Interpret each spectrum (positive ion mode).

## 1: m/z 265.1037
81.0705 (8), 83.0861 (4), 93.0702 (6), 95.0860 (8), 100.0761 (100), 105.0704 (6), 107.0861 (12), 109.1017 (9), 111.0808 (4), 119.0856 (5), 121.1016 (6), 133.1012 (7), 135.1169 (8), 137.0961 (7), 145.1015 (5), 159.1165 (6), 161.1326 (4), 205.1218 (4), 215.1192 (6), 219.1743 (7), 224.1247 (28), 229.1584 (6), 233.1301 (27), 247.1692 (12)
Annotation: Formula candidates: C10H21N2O2S2+ 0.28. By mass alone: 137.0961 C9H13O+, 135.1169 C10H15+, 133.1012 C10H13+, 121.1016 C9H13+, 119.0856 C9H11+, 109.1017 C8H13+, 107.0861 C8H11+, 105.0704 C8H9+, 100.0761 C5H10NO+, 95.0860 C7H11+, 93.0702 C7H9+, 81.0705 C6H9+. Observed at 8.8 min.

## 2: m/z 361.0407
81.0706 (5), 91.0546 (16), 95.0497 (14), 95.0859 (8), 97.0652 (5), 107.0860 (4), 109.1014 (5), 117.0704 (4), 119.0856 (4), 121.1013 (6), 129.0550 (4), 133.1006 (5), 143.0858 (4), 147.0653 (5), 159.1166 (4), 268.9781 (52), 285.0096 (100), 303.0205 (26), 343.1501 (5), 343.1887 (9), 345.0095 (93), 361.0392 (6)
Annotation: Formula candidates: C10H15N2NaO9P+ 0.70; C13H13O12+ 0.29. If right, neutral C10H15N2O9P, [M+Na]+. If C10H15N2NaO9P+: assigned ions: 345.0095 C9H11N2NaO9P+, 285.0096 C4H11N2NaO9P+, 268.9781 C3H7N2NaO9P+, 133.1006 C10H13+, 121.1013 C9H13+, 119.0856 C9H11+, 117.0704 C9H9+, 109.1014 C8H13+, 107.0860 C8H11+, 97.0652 C6H9O+, 95.0859 C7H11+, 95.0497 C6H7O+, 91.0546 C7H7+, 81.0706 C6H9+. Observed at 9.2 min.

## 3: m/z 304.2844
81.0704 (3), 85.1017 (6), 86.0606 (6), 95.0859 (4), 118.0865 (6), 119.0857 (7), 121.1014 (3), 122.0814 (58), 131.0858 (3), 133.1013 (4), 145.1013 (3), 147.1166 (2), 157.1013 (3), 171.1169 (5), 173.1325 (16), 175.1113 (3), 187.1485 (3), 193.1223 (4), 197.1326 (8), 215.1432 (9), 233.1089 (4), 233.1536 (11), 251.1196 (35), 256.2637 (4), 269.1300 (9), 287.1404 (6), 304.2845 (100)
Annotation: Best ion formula, uncertain: C17H38NO3+. Observed at 9.3 min.

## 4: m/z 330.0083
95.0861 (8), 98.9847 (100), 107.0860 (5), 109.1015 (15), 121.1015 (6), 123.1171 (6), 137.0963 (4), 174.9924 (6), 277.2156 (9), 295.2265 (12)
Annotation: By mass alone: 123.1171 C9H15+, 121.1015 C9H13+, 109.1015 C8H13+, 107.0860 C8H11+, 95.0861 C7H11+. Observed at 9.3 min.

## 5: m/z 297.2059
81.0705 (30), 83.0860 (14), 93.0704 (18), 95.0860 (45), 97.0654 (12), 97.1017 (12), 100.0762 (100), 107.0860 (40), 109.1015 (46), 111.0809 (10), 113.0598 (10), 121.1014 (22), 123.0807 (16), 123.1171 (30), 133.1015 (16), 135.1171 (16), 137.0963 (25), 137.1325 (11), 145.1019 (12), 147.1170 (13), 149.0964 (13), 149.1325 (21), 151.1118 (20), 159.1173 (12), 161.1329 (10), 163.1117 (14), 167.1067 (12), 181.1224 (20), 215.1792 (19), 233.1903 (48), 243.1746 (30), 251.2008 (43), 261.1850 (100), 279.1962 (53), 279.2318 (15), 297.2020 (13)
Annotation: Ion formula C17H29O4+; adduct and structure open. Confidence 0.99. Observed at 9.3 min.
Assigned peaks: 81.0705 C6H9+; 83.0860 C6H11+; 93.0704 C7H9+; 95.0860 C7H11+; 97.0654 C6H9O+; 97.1017 C7H13+; 107.0860 C8H11+; 109.1015 C8H13+; 111.0809 C7H11O+; 113.0598 C6H9O2+; 121.1014 C9H13+; 123.0807 C8H11O+; 123.1171 C9H15+; 133.1015 C10H13+; 135.1171 C10H15+; 137.0963 C9H13O+; 137.1325 C10H17+; 145.1019 C11H13+; 147.1170 C11H15+; 149.0964 C10H13O+; 149.1325 C11H17+; 151.1118 C10H15O+; 159.1173 C12H15+; 161.1329 C12H17+; 163.1117 C11H15O+; 167.1067 C10H15O2+; 181.1224 C11H17O2+; 215.1792 C16H23+; 233.1903 C16H25O+; 243.1746 C17H23O+; 251.2008 C16H27O2+; 261.1850 C17H25O2+; 279.1962 C17H27O3+

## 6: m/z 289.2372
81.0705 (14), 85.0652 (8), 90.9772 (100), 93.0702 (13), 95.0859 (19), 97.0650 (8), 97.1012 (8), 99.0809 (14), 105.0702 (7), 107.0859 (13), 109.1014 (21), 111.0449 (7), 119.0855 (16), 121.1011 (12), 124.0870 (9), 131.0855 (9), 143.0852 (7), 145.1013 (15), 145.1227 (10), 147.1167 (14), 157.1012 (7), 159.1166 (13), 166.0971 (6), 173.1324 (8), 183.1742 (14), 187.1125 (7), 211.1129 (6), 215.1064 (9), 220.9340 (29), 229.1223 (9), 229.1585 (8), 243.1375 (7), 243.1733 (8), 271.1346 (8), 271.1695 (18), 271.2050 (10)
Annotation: Best ion formula, uncertain: C16H33O4+. Confidence 0.69. Observed at 9.3 min.
Assigned peaks: 81.0705 C6H9+; 85.0652 C5H9O+; 93.0702 C7H9+; 95.0859 C7H11+; 97.0650 C6H9O+; 97.1012 C7H13+; 99.0809 C6H11O+; 105.0702 C8H9+; 107.0859 C8H11+; 109.1014 C8H13+; 111.0449 C6H7O2+; 119.0855 C9H11+; 121.1011 C9H13+; 131.0855 C10H11+; 145.1013 C11H13+; 145.1227 C8H17O2+; 147.1167 C11H15+; 173.1324 C13H17+; 183.1742 C12H23O+

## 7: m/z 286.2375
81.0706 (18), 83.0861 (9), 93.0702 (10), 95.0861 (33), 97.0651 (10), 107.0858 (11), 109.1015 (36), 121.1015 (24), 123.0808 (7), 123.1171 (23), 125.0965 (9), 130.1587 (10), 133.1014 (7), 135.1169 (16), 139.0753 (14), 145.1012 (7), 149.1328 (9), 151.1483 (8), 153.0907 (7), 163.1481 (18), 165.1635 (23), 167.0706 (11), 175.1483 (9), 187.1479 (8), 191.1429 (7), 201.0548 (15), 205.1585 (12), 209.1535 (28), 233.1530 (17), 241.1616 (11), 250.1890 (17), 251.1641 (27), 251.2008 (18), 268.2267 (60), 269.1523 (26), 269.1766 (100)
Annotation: Best ion formula, uncertain: C16H32NO3+. Confidence 0.77. Observed at 9.5 min.
Assigned peaks: 81.0706 C6H9+; 83.0861 C6H11+; 93.0702 C7H9+; 95.0861 C7H11+; 97.0651 C6H9O+; 107.0858 C8H11+; 109.1015 C8H13+; 121.1015 C9H13+; 123.0808 C8H11O+; 123.1171 C9H15+; 125.0965 C8H13O+; 130.1587 C8H20N+; 133.1014 C10H13+; 135.1169 C10H15+; 139.0753 C8H11O2+; 145.1012 C11H13+; 149.1328 C11H17+; 151.1483 C11H19+; 153.0907 C9H13O2+; 165.1635 C12H21+; 175.1483 C13H19+; 187.1479 C14H19+; 191.1429 C13H19O+; 205.1585 C14H21O+; 209.1535 C13H21O2+; 251.2008 C16H27O2+; 268.2267 C16H30NO2+

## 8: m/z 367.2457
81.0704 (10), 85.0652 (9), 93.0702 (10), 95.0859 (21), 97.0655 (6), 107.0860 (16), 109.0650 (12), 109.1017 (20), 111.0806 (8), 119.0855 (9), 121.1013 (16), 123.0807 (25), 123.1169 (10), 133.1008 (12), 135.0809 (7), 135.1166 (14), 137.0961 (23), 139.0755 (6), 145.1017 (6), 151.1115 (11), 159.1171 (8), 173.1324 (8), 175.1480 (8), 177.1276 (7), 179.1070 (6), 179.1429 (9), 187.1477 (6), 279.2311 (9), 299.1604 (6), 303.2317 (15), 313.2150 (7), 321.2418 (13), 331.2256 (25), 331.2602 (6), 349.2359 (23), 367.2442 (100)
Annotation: Best ion formula, uncertain: C19H36NaO5+. This ion alone may not settle the call. Confidence 0.73. Observed at 9.7 min.
Assigned peaks: 81.0704 C6H9+; 85.0652 C5H9O+; 93.0702 C7H9+; 95.0859 C7H11+; 97.0655 C6H9O+; 107.0860 C8H11+; 109.0650 C7H9O+; 109.1017 C8H13+; 111.0806 C7H11O+; 119.0855 C9H11+; 121.1013 C9H13+; 123.0807 C8H11O+; 123.1169 C9H15+; 133.1008 C10H13+; 135.0809 C9H11O+; 135.1166 C10H15+; 137.0961 C9H13O+; 139.0755 C8H11O2+; 145.1017 C11H13+; 151.1115 C10H15O+; 159.1171 C12H15+; 173.1324 C13H17+; 175.1480 C13H19+; 177.1276 C12H17O+; 179.1070 C11H15O2+; 179.1429 C12H19O+; 187.1477 C14H19+; 321.2418 C18H34NaO3+; 349.2359 C19H34NaO4+; 367.2442 precursor

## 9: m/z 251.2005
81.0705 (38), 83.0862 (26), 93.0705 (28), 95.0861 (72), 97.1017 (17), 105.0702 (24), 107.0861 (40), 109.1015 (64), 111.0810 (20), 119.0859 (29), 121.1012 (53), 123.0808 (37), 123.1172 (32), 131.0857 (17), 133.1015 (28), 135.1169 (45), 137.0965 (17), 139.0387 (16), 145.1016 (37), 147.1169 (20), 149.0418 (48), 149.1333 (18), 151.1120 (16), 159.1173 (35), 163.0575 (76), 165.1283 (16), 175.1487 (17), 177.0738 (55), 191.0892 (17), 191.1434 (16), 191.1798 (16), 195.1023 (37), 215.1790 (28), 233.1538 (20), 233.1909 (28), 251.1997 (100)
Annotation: Ion formula C16H27O2+; adduct and structure open. Confidence 1.00. Observed at 9.8 min.
Assigned peaks: 81.0705 C6H9+; 83.0862 C6H11+; 93.0705 C7H9+; 95.0861 C7H11+; 97.1017 C7H13+; 105.0702 C8H9+; 107.0861 C8H11+; 109.1015 C8H13+; 111.0810 C7H11O+; 119.0859 C9H11+; 121.1012 C9H13+; 123.0808 C8H11O+; 123.1172 C9H15+; 131.0857 C10H11+; 133.1015 C10H13+; 135.1169 C10H15+; 137.0965 C9H13O+; 147.1169 C11H15+; 149.1333 C11H17+; 151.1120 C10H15O+; 165.1283 C11H17O+; 175.1487 C13H19+; 191.1434 C13H19O+; 191.1798 C14H23+; 215.1790 C16H23+; 233.1909 C16H25O+; 251.1997 precursor

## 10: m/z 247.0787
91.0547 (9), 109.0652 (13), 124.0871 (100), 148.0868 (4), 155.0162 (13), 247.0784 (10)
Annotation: By mass alone: 124.0871 C6H10N3+, 109.0652 C7H9O+, 91.0547 C7H7+. Observed at 9.8 min.

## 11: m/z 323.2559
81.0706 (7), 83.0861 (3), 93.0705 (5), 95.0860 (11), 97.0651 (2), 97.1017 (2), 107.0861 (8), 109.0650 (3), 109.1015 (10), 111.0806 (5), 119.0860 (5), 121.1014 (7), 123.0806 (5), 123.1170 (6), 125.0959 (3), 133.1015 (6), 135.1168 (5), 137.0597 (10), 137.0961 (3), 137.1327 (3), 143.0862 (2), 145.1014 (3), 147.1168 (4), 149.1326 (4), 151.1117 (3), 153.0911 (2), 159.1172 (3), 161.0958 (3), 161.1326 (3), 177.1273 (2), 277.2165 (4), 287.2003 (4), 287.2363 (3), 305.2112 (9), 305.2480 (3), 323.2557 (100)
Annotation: Formula candidates: C18H36NaO3+ 0.14. Losses from the precursor: 2 H2O to 287.2363. By mass alone: 123.1170 C9H15+, 123.0806 C8H11O+, 121.1014 C9H13+, 119.0860 C9H11+, 111.0806 C7H11O+, 109.1015 C8H13+, 109.0650 C7H9O+, 107.0861 C8H11+, 97.1017 C7H13+, 97.0651 C6H9O+, 95.0860 C7H11+, 93.0705 C7H9+, 83.0861 C6H11+. Observed at 9.8 min.

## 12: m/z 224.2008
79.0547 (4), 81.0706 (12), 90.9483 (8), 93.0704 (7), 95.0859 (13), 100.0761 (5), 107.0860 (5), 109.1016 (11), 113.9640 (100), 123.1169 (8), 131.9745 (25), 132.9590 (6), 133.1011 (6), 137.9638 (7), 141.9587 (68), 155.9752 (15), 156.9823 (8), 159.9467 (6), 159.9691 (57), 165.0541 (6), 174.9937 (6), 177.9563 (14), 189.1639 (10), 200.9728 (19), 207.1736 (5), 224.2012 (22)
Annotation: Best ion formula, uncertain: C14H26NO+. Some main peaks are unassigned, so the spectrum may be mixed. Observed at 9.9 min.

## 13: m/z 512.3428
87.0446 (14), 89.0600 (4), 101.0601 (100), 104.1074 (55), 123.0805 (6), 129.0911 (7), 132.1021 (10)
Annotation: Formula candidates: C24H50NO10+ 0.78. If C24H50NO10+: assigned ions: 129.0911 C7H13O2+, 123.0805 C8H11O+, 101.0601 C5H9O2+, 89.0600 C4H9O2+, 87.0446 C4H7O2+. Observed at 9.9 min.

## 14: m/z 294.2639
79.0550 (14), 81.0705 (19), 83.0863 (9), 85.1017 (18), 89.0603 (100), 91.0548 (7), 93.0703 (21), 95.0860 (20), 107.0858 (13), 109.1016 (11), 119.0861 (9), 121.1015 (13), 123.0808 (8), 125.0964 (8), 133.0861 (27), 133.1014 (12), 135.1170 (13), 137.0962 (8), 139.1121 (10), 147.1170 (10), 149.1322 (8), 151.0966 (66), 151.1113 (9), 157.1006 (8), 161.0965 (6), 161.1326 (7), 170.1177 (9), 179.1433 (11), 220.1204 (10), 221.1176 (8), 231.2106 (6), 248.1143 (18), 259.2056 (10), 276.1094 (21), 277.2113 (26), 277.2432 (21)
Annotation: Tentatively 2-[2-(2-nonoxyethoxy)ethoxy]ethanol, CCCCCCCCCOCCOCCOCCO or a related isomer (C15H32O4, [M+NH4]+). Confidence 0.50. Observed at 10.0 min.
Assigned peaks: 79.0550 C6H7+; 81.0705 C6H9+; 83.0863 C6H11+; 85.1017 C6H13+; 91.0548 C7H7+; 93.0703 C7H9+; 95.0860 C7H11+; 107.0858 C8H11+; 109.1016 C8H13+; 119.0861 C9H11+; 121.1015 C9H13+; 123.0808 C8H11O+; 125.0964 C8H13O+; 133.1014 C10H13+; 135.1170 C10H15+; 137.0962 C9H13O+; 139.1121 C9H15O+; 147.1170 C11H15+; 149.1322 C11H17+; 151.0966 C6H15O4+; 151.1113 C10H15O+; 161.1326 C12H17+
Structure candidates for C15H32O4 [M+NH4]+, most likely first: 0.22 2-[2-(2-nonoxyethoxy)ethoxy]ethanol, CCCCCCCCCOCCOCCOCCO; 0.03 2-[2-(2-nonan-2-yloxyethoxy)ethoxy]ethanol, CCCCCCCC(C)OCCOCCOCCO; 0.75 not listed

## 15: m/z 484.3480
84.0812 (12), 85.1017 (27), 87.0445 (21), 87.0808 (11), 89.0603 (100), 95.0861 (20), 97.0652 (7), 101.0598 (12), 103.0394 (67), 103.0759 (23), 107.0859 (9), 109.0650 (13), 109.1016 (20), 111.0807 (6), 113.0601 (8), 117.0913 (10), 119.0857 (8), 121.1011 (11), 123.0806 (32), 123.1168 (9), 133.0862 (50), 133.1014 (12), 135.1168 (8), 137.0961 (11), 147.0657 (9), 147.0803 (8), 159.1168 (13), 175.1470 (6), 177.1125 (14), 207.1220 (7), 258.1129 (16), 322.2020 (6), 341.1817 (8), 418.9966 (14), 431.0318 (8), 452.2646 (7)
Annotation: Likely formula C23H46O9 ([M+NH4]+, ion C23H50NO9+). A better scan would help confirm this. Confidence 0.91. Observed at 10.0 min.
Assigned peaks: 85.1017 C6H13+; 87.0445 C4H7O2+; 87.0808 C5H11O+; 89.0603 C4H9O2+; 95.0861 C7H11+; 97.0652 C6H9O+; 101.0598 C5H9O2+; 103.0394 C4H7O3+; 103.0759 C5H11O2+; 107.0859 C8H11+; 109.0650 C7H9O+; 109.1016 C8H13+; 111.0807 C7H11O+; 113.0601 C6H9O2+; 117.0913 C6H13O2+; 119.0857 C9H11+; 121.1011 C9H13+; 123.0806 C8H11O+; 123.1168 C9H15+; 133.0862 C6H13O3+; 133.1014 C10H13+; 135.1168 C10H15+; 137.0961 C9H13O+; 147.0657 C6H11O4+; 147.0803 C10H11O+; 159.1168 C12H15+; 177.1125 C8H17O4+; 341.1817 C14H29O9+
Structure candidates for C23H46O9 [M+NH4]+, most likely first: 0.16 CCCCCCCCCOCCOCCOCCOCCOCCOCCOCC(=O)O (in silico); 0.84 not listed

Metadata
Instrument: Q Exactive
Run type: blank
Method: C18 reverse phase, Q Exactive
Data set: DOM samples from Aruba 2019
Keywords: dissolved organic matter
